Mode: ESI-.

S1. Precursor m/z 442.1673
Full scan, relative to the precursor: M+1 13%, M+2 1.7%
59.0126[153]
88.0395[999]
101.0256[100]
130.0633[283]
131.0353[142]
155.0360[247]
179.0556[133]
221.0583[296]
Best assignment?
Fragments with one fitting formula: 88.0395 C3H6NO2-, 59.0126 C2H3O2-. Ranked ion formulas (unconfirmed): C15H28N3O12-, score 0.45; C20H28NO10-, score 0.43. Elutes at 337 s. CE 30.

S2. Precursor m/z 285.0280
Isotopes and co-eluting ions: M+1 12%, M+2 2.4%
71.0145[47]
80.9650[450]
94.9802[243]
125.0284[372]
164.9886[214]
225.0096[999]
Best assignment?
Losses from the precursor: C2H4O2 to 225.0096. Ranked ion formulas (unconfirmed): C9H9N4O5S-, score 0.61. Top candidate: [M-H]- of C9H10N4O5S. If C9H9N4O5S-: main product ions: 225.0096 C7H5N4O3S-, 94.9802 CH3O3S-, 80.9650 HO3S-, 71.0145 C3H3O2-. Elutes at 338 s. CE 30.

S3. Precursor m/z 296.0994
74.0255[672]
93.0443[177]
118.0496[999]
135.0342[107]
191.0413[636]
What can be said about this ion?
Fragments with one fitting formula: 118.0496 C4H8NO3-, 74.0255 C2H4NO2-. Commonly read as 74.0255 (glycinate), though other structures fit. Elutes at 344 s. CE 30.

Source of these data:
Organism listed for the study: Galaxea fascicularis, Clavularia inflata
Instrument: ABI Sciex 6600 TripleTOF
Preparation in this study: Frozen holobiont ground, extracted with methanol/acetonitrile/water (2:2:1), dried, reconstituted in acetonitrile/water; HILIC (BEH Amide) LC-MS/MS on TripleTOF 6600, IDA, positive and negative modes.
Run details: method: HILIC, negative mode; time: 72 h; material: whole coral holobiont; treatment: heat stress (33 °C)
Dataset: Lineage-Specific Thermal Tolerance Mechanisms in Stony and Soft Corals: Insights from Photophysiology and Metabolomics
